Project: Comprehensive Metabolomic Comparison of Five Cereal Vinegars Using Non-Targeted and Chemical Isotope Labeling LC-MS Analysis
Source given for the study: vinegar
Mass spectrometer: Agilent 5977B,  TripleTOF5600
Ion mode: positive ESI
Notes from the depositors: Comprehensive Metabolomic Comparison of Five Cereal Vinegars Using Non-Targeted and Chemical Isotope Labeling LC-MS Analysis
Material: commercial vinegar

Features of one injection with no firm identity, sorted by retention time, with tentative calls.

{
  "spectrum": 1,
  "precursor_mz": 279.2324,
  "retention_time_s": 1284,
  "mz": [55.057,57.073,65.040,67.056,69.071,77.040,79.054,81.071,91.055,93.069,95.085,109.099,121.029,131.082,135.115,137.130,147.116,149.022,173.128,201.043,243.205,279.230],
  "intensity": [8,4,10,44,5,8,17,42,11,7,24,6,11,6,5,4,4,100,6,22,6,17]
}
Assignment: Composition C18H31O2+; not identified further. This scan alone may not settle the call. Some main peaks are unassigned, so the spectrum may be mixed.

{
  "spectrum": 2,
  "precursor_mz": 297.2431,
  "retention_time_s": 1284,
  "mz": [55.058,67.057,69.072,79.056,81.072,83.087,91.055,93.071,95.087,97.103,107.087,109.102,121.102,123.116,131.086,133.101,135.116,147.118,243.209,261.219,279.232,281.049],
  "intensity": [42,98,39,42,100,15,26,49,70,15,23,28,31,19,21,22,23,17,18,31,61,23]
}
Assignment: Composition C18H33O3+; not identified further. This scan alone may not settle the call.

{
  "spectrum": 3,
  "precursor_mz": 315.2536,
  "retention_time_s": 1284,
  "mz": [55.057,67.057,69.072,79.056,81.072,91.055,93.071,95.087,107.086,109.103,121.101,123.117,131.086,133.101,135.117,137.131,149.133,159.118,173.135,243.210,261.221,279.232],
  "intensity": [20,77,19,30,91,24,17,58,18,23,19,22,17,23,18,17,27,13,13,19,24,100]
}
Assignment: Ion C18H35O4+, likely [M+H]+ of C18H34O4; structure open.
Peak assignments: m/z 279.232 C18H31O2+ (loss of 2 H2O); m/z 261.221 C18H29O+ (loss of 3 H2O); m/z 243.210 C18H27+ (loss of H8O4); m/z 159.118 C12H15+; m/z 149.133 C11H17+; m/z 135.117 C10H15+; m/z 133.101 C10H13+; m/z 131.086 C10H11+; m/z 123.117 C9H15+; m/z 121.101 C9H13+; m/z 107.086 C8H11+; m/z 95.087 C7H11+; m/z 91.055 C7H7+

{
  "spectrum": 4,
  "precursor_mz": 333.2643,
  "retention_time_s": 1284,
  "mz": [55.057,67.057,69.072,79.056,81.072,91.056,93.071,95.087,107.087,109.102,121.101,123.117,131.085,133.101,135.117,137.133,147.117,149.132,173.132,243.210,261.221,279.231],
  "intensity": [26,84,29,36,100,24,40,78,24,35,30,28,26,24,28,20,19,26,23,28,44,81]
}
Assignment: Best ion formula, uncertain: C18H37O5+. Another ion of the same compound would help confirm this.
Peak assignments: m/z 279.231 C18H31O2+ (loss of 3 H2O); m/z 261.221 C18H29O+ (loss of H8O4); m/z 243.210 C18H27+ (loss of H10O5); m/z 173.132 C13H17+; m/z 149.132 C11H17+; m/z 147.117 C11H15+; m/z 137.133 C10H17+; m/z 135.117 C10H15+; m/z 133.101 C10H13+; m/z 131.085 C10H11+; m/z 123.117 C9H15+; m/z 121.101 C9H13+; m/z 109.102 C8H13+; m/z 107.087 C8H11+; m/z 95.087 C7H11+; m/z 93.071 C7H9+

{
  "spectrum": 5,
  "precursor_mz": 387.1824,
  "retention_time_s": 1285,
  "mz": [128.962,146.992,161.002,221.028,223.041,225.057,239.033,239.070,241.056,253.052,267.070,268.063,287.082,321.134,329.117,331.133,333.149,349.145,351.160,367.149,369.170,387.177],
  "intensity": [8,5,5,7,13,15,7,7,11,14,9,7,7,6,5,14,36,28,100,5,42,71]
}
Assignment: Losses from the precursor: H2O to 369.170, 2 H2O to 351.160, 3 H2O to 333.149. Formula candidates: C20H24FN4O3+, score 0.19; C23H23N4O2+, score 0.10.

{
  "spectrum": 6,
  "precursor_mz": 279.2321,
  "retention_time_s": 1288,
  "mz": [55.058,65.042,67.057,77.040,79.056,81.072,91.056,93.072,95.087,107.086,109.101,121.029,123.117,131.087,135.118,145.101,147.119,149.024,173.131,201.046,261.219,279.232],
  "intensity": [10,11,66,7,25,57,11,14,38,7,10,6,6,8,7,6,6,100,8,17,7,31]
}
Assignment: Composition C18H31O2+; not identified further. This scan alone may not settle the call. Some main peaks are unassigned, so the spectrum may be mixed.

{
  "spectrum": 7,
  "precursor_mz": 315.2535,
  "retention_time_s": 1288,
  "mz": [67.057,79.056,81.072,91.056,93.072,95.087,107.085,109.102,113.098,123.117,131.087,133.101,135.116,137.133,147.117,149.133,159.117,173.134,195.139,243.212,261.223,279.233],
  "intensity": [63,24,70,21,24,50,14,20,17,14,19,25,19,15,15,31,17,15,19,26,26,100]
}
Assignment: Composition C18H35O4+; not identified further. Another ion of the same compound would help confirm this.

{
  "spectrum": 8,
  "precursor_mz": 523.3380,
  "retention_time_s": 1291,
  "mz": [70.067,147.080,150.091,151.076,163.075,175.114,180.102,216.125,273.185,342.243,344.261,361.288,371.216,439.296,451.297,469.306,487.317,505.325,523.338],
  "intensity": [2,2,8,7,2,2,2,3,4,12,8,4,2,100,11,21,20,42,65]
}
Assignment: Losses from the precursor: 2 H2O to 487.317, 3 H2O to 469.306. Formula candidates: C28H47N2O7+, score 0.74. The first would be C28H46N2O7 as [M+H]+. Under C28H47N2O7+: fragment formulas: 505.325 C28H45N2O6+, 487.317 C28H43N2O5+, 469.306 C28H41N2O4+, 451.297 C28H39N2O3+, 439.296 C27H39N2O3+, 344.261 C22H34NO2+, 342.243 C22H32NO2+, 151.076 C9H11O2+, 150.091 C9H12NO+.

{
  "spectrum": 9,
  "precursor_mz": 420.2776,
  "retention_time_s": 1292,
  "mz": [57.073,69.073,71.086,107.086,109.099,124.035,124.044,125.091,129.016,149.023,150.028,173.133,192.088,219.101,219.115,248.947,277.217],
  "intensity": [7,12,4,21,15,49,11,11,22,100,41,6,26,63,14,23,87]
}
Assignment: Best ion formula, uncertain: C24H38NO5+. This scan alone may not settle the call.
Peak assignments: m/z 277.217 C18H29O2+; m/z 219.115 C17H15+; m/z 219.101 C13H15O3+; m/z 192.088 C7H14NO5+; m/z 173.133 C13H17+; m/z 149.023 C8H5O3+; m/z 107.086 C8H11+; m/z 71.086 C5H11+

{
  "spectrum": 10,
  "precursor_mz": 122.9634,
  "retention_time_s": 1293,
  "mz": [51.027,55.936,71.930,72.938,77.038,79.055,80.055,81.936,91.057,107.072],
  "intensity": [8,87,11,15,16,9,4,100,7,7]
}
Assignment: Reads as inorganic or metal-containing ion.

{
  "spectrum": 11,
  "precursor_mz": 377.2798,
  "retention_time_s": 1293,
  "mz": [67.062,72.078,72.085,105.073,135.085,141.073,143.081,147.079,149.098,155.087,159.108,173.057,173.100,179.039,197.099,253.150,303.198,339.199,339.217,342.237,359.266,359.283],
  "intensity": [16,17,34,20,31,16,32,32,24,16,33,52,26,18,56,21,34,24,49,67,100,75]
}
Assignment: Best ion formula, uncertain: C22H37N2O3+.

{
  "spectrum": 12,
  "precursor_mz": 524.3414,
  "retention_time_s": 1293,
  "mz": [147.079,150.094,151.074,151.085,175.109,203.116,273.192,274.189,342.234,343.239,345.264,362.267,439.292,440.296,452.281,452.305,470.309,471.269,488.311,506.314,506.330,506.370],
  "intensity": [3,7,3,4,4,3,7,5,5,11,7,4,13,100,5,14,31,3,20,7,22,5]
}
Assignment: Losses from the precursor: H2O to 506.330, 3 H2O to 470.309.

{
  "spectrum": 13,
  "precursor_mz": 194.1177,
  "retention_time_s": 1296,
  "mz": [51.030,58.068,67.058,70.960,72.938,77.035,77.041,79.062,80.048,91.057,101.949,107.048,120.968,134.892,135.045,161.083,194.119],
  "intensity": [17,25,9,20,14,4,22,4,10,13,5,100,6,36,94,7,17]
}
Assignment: Best ion formula, uncertain: C11H16NO2+. This spectrum alone may not be enough to confirm it.

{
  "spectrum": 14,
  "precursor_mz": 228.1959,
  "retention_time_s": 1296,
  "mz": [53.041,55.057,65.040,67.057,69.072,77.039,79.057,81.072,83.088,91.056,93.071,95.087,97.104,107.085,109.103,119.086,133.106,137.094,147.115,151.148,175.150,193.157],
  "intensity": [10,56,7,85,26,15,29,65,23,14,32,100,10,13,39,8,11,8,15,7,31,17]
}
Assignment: Composition C13H26NO2+; not identified further. This scan alone may not settle the call. Some main peaks are unassigned, so the spectrum may be mixed.

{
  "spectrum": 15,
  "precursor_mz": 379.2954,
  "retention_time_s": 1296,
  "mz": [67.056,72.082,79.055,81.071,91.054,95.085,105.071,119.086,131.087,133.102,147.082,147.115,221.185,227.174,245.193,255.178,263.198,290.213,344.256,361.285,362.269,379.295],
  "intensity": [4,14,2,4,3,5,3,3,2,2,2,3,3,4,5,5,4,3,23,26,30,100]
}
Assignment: Ion C22H39N2O3+, likely [M+H]+ of C22H38N2O3; structure open. This scan alone may not settle the call.
Peak assignments: m/z 379.295 C22H39N2O3+ precursor; m/z 362.269 C22H36NO3+ (loss of NH3); m/z 361.285 C22H37N2O2+ (loss of H2O); m/z 344.256 C22H34NO2+ (loss of H2O + NH3); m/z 290.213 C18H28NO2+ (loss of C4H11NO); m/z 227.174 C12H23N2O2+; m/z 221.185 C10H25N2O3+; m/z 133.102 C10H13+; m/z 119.086 C9H11+; m/z 95.085 C7H11+; m/z 91.054 C7H7+; m/z 81.071 C6H9+; m/z 79.055 C6H7+

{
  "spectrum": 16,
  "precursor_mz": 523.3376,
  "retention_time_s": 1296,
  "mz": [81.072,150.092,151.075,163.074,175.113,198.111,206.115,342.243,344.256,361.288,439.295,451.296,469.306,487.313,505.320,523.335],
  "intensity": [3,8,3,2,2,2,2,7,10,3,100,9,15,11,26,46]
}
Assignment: Losses from the precursor: 3 H2O to 469.306. Formula candidates: C28H47N2O7+, score 0.22.

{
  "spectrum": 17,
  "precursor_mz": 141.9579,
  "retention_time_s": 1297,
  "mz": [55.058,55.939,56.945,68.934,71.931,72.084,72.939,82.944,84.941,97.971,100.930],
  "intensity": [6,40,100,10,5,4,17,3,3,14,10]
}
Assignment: Reads as inorganic or metal-containing ion.

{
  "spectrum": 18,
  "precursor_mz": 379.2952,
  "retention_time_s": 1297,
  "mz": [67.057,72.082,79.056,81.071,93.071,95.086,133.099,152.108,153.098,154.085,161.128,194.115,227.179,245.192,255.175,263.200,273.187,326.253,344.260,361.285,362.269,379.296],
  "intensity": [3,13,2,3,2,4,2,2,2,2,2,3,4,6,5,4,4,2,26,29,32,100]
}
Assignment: Ion C22H39N2O3+, likely [M+H]+ of C22H38N2O3; structure open. This scan alone may not settle the call.
Peak assignments: m/z 379.296 C22H39N2O3+ precursor; m/z 362.269 C22H36NO3+ (loss of NH3); m/z 361.285 C22H37N2O2+ (loss of H2O); m/z 344.260 C22H34NO2+ (loss of H2O + NH3); m/z 263.200 C17H27O2+; m/z 245.192 C17H25O+; m/z 161.128 C7H17N2O2+; m/z 154.085 C8H12NO2+; m/z 152.108 C9H14NO+; m/z 95.086 C7H11+; m/z 93.071 C7H9+; m/z 81.071 C6H9+; m/z 72.082 C4H10N+

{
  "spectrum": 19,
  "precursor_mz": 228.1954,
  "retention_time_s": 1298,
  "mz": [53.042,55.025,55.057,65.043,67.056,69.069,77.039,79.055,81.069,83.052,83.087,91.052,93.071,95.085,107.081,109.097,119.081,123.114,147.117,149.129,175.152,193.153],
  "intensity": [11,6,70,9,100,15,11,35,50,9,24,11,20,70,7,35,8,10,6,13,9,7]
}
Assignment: Composition C13H26NO2+; not identified further. This scan alone may not settle the call.

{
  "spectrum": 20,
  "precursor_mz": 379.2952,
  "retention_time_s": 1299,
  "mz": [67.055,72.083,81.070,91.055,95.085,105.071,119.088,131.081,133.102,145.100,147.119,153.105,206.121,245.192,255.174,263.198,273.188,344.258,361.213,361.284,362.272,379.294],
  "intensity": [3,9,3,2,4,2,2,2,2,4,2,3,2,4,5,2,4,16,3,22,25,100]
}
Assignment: Composition C22H39N2O3+; not identified further.

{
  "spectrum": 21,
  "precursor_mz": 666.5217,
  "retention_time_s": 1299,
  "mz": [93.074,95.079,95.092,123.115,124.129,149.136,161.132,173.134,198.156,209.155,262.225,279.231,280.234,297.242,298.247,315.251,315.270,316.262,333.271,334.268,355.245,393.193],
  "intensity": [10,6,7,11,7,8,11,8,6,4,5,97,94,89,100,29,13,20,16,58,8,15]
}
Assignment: Composition C36H73O10+; not identified further. The selected precursor is its M+1 isotope peak.

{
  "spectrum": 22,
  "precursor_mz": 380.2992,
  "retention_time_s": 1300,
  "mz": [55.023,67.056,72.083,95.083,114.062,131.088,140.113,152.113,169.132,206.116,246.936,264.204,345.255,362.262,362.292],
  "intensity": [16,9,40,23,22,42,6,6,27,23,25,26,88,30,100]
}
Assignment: Composition C22H39N2O3+; not identified further. The selected precursor is its M+1 isotope peak.
